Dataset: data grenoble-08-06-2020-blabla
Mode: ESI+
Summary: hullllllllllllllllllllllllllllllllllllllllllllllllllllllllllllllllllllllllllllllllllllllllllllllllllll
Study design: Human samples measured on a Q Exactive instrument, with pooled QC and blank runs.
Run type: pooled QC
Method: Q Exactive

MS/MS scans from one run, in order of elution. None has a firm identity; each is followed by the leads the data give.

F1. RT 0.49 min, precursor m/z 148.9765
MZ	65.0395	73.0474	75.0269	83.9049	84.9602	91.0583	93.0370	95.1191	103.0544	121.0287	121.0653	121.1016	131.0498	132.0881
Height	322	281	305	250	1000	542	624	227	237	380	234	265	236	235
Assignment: Losses from the precursor: CH2O2 + H2O to 84.9602.

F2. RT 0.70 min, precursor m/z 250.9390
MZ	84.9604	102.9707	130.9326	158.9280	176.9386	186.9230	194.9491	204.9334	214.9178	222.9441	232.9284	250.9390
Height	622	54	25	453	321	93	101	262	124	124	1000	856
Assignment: Reads as inorganic or metal-containing ion. (p = 0.80)

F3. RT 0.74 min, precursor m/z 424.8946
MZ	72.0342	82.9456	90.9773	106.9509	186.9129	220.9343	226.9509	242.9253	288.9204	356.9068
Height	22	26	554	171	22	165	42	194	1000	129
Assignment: Reads as inorganic or metal-containing ion. (p = 0.80)

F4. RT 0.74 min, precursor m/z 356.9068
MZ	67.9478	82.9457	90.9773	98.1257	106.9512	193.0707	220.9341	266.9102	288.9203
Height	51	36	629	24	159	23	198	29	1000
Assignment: Reads as inorganic or metal-containing ion. (p = 0.80)

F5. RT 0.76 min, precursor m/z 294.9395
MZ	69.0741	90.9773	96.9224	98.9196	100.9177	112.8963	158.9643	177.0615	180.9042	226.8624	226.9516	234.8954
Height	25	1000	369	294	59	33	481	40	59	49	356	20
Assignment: Reads as inorganic or metal-containing ion. (p = 0.80)

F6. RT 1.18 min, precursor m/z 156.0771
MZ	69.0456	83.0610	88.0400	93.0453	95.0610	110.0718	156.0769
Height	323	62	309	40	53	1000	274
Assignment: [M+H]+ of C6H9N3O2, probably histidine, NC(Cc1c[nH]cn1)C(=O)O. Likely class: Carboxylic acids and derivatives. (p = 0.78).
Chance of each structure for C6H9N3O2 [M+H]+: 0.78 histidine, NC(Cc1c[nH]cn1)C(=O)O; 0.22 other
Peak assignments: m/z 156.0769 C6H10N3O2+ precursor; m/z 110.0718 C5H8N3+ histidine immonium; m/z 95.0610 C5H7N2+ (loss of CH3NO2); m/z 88.0400 C3H6NO2+ (loss of C3H4N2); m/z 83.0610 C4H7N2+ from *Cc1c[nH]cn1; m/z 69.0456 C3H5N2+ (loss of C3H5NO2)

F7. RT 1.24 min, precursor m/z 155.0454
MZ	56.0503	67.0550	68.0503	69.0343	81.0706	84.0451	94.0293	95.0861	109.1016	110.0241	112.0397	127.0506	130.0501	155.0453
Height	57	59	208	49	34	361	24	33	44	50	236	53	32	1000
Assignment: Likely formula C6H6N2O3 ([M+H]+, ion C6H7N2O3+). (p = 0.78).
Chance of each structure for C6H6N2O3 [M+H]+: 0.35 2-(2,4-dioxo-1H-pyrimidin-5-yl)acetaldehyde, O=CCc1c[nH]c(=O)[nH]c1=O; 0.04 2-(2,4-dioxo-1H-pyrimidin-6-yl)acetaldehyde, O=CCc1cc(=O)[nH]c(=O)[nH]1; 0.61 other
Peak assignments: m/z 155.0453 C6H7N2O3+ precursor; m/z 127.0506 C5H7N2O2+ (loss of CO); m/z 112.0397 C5H6NO2+ (loss of HNCO); m/z 110.0241 C5H4NO2+ (loss of CH3NO); m/z 94.0293 C5H4NO+ (loss of CH3NO2); m/z 84.0451 C4H6NO+ (loss of C2HNO2); m/z 69.0343 C4H5O+ (loss of C2H2N2O2); m/z 68.0503 C4H6N+ (loss of C2HNO3); m/z 67.0550 C5H7+ (loss of CN2O3); m/z 56.0503 C3H6N+ (loss of C3HNO3)

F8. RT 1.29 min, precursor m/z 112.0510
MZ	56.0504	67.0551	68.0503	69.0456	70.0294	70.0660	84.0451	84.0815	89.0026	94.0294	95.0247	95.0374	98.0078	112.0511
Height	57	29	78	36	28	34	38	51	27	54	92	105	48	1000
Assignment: The ion is C4H6N3O+.

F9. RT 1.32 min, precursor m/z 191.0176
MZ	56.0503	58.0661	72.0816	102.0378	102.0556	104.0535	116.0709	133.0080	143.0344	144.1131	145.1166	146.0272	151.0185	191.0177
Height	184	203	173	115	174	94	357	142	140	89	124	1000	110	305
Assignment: The ion is C5H4N4NaO3+. This ion alone may not settle the call. Some main peaks are unassigned, so the spectrum may be mixed.

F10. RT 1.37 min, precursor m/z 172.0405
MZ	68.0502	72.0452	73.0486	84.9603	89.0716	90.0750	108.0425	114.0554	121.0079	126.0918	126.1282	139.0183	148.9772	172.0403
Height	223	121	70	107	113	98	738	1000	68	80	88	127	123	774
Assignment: Best ion formula, uncertain: C5H11NNaO2S+. This scan alone may not settle the call. (p = 0.72).
Peak assignments: m/z 172.0403 C5H11NNaO2S+ precursor; m/z 114.0554 C5H8NO2+ (loss of H3NaS); m/z 108.0425 C4H7NNaO+ (loss of CH4OS); m/z 72.0452 C3H6NO+ (loss of C2H5NaOS); m/z 68.0502 C4H6N+

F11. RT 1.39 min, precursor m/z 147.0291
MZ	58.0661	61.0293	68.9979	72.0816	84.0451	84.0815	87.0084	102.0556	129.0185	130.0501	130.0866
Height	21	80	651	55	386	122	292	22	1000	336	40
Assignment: Losses from the precursor: H2O to 129.0185, C2H4O2 to 87.0084. Fragments with one fitting formula: 129.0185 C5H5O4+, 87.0084 C3H3O3+, 84.0451 C4H6NO+.

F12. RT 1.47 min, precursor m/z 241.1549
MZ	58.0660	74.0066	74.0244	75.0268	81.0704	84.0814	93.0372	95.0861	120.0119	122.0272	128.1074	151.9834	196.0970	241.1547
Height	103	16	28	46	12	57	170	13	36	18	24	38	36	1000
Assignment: Best ion formula, uncertain: C12H21N2O3+. This scan alone may not settle the call.

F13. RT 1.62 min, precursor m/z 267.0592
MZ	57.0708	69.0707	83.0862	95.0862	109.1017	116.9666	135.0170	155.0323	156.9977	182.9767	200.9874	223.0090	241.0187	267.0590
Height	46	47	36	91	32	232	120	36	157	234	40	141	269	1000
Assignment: Losses from the precursor: C5H8O4 to 135.0170.

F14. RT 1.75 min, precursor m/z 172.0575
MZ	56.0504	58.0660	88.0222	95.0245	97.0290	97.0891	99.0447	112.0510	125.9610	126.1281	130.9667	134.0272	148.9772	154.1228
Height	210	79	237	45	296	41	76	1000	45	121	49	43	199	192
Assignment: Fragments with one fitting formula: 99.0447 C5H7O2+, 97.0290 C5H5O2+.

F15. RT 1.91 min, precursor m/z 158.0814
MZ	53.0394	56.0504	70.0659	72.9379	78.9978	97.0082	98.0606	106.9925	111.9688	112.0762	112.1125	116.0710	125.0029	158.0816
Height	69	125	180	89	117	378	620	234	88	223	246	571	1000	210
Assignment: The ion is C7H12NO3+.

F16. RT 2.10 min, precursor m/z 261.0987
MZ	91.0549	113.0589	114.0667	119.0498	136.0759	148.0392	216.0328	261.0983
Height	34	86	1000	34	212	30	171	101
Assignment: Likely formula C12H12N4O3 ([M+H]+, ion C12H13N4O3+). (p = 0.78).
Chance of each structure for C12H12N4O3 [M+H]+: 0.36 CN1C(N)=NC(=O)C1C1(O)C(=O)Nc2ccccc21; 0.64 other
Peak assignments: m/z 261.0983 C12H13N4O3+ precursor; m/z 136.0759 C8H10NO+; m/z 114.0667 C4H8N3O+

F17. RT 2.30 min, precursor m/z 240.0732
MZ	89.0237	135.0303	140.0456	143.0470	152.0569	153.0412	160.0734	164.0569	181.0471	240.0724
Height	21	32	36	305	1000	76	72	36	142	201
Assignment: Tentatively 9-Carboxymethoxymethylguanine, Nc1nc2c(ncn2COCC(=O)O)c(=O)[nH]1 (C8H9N5O4, [M+H]+). Likely class: Imidazopyrimidines. (p = 0.63).
Chance of each structure for C8H9N5O4 [M+H]+: 0.63 9-Carboxymethoxymethylguanine, Nc1nc2c(ncn2COCC(=O)O)c(=O)[nH]1; 0.37 other
Peak assignments: m/z 240.0724 C8H10N5O4+ precursor; m/z 153.0412 C5H5N4O2+ (loss of C3H5NO2); m/z 152.0569 C5H6N5O+ (loss of C3H4O3)

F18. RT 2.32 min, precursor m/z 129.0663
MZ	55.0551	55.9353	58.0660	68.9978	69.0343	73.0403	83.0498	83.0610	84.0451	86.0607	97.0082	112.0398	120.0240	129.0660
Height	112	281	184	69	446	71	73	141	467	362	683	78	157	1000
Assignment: Tentatively 5,6-dihydro thymine, CC1CNC(=O)NC1=O (C5H8N2O2, [M+H]+). (p = 0.64).
Chance of each structure: 0.64 5,6-dihydro thymine, CC1CNC(=O)NC1=O as [M+H]+; 0.19 beta-Ureidoisobutyric acid, CC(CNC(N)=O)C(=O)O as [M+H-H2O]+; 0.17 other
Peak assignments: m/z 129.0660 C5H9N2O2+ precursor; m/z 112.0398 C5H6NO2+ (loss of NH3); m/z 86.0607 C4H8NO+ (loss of HNCO); m/z 84.0451 C4H6NO+ (loss of CH3NO); m/z 83.0610 C4H7N2+ (loss of CH2O2); m/z 73.0403 C2H5N2O+ (loss of C3H4O); m/z 69.0343 C4H5O+ (loss of CH4N2O); m/z 68.9978 C3HO2+ (loss of C2H8N2); m/z 58.0660 C3H8N+ (loss of C2HNO2); m/z 55.0551 C4H7+ (loss of CH2N2O2)

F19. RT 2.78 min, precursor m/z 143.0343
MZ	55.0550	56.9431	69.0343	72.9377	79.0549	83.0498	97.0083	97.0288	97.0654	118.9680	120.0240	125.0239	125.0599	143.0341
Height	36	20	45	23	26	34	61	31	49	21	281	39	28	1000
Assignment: Losses from the precursor: H2O to 125.0239, CH2O2 to 97.0288, C2H2O3 to 69.0343. Fragments with one fitting formula: 125.0239 C6H5O3+, 97.0288 C5H5O2+, 83.0498 C5H7O+, 69.0343 C4H5O+.

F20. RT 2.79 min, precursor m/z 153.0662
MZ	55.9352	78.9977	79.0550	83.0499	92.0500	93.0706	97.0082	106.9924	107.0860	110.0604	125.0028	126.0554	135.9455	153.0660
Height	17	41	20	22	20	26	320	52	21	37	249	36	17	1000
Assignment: The ion is C7H9N2O2+.

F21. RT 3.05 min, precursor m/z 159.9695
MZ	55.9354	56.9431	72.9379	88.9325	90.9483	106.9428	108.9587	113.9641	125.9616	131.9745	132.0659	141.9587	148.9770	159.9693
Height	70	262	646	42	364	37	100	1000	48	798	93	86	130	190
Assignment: Reads as inorganic or metal-containing ion. (p = 0.80)

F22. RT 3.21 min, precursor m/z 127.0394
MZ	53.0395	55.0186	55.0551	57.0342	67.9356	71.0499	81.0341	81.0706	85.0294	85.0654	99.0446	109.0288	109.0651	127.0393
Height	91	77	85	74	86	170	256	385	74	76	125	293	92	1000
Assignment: The ion is C6H7O3+. (p = 1.00).
Peak assignments: m/z 127.0393 C6H7O3+ precursor; m/z 109.0288 C6H5O2+ (loss of H2O); m/z 99.0446 C5H7O2+ (loss of CO); m/z 85.0294 C4H5O2+ (loss of C2H2O); m/z 81.0341 C5H5O+ (loss of CH2O2); m/z 71.0499 C4H7O+ (loss of C2O2); m/z 57.0342 C3H5O+ (loss of C3H2O2); m/z 55.0551 C4H7+ (loss of C2O3); m/z 55.0186 C3H3O+ (loss of C3H4O2); m/z 53.0395 C4H5+ (loss of C2H2O3)

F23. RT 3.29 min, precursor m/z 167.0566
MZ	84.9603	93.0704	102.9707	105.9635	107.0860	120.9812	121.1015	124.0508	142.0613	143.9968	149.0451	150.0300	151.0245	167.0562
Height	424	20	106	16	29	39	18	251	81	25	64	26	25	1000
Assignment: Likely formula C6H6N4O2 ([M+H]+, ion C6H7N4O2+).

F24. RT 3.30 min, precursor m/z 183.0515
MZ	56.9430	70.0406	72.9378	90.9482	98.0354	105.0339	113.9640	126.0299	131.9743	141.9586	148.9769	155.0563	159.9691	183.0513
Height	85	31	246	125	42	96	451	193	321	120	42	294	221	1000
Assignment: Best ion formula, uncertain: C6H7N4O3+.

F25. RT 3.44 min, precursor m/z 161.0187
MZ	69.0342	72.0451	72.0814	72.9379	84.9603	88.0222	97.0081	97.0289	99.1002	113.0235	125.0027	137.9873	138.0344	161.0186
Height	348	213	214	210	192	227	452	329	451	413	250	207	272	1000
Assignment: Unassigned.

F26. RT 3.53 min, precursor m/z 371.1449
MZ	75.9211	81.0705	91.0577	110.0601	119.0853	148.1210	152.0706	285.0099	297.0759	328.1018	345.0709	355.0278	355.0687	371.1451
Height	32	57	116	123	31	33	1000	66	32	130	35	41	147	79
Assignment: Fragments with one fitting formula: 110.0601 C6H8NO+, 81.0705 C6H9+. Ranked ion formulas (unconfirmed): C16H23N2O8+, score 0.25.

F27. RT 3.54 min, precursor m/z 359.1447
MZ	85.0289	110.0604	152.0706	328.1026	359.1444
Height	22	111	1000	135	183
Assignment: Best ion formula, uncertain: C15H23N2O8+. (p = 0.60).
Chance of each structure for C15H19NO8 [M+NH4]+: 0.08 COC(=O)C1OC(Oc2ccc(NC(C)=O)cc2)C(O)C(O)C1O (in silico); 0.03 COC1C(C(=O)O)OC(Oc2ccc(NC(C)=O)cc2)C(O)C1O (in silico); 0.89 other
Peak assignments: m/z 359.1444 C15H23N2O8+ precursor; m/z 328.1026 C14H18NO8+ (loss of CH5N); m/z 152.0706 C8H10NO2+; m/z 110.0604 C6H8NO+

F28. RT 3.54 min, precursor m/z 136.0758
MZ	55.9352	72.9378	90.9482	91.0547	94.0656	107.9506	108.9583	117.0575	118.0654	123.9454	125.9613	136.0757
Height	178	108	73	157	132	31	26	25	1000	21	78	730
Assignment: The ion is C8H10NO+. This scan alone may not settle the call. (p = 0.97).
Peak assignments: m/z 136.0757 C8H10NO+ precursor; m/z 118.0654 C8H8N+ (loss of H2O); m/z 94.0656 C6H8N+ (loss of C2H2O); m/z 91.0547 C7H7+ (loss of CH3NO)

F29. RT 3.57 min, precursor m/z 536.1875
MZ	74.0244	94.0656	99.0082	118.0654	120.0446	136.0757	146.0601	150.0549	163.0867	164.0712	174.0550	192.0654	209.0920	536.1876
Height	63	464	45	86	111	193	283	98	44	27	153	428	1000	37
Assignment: Fragments with one fitting formula: 146.0601 C9H8NO+, 136.0757 C8H10NO+, 118.0654 C8H8N+, 94.0656 C6H8N+, 74.0244 C2H4NO2+.
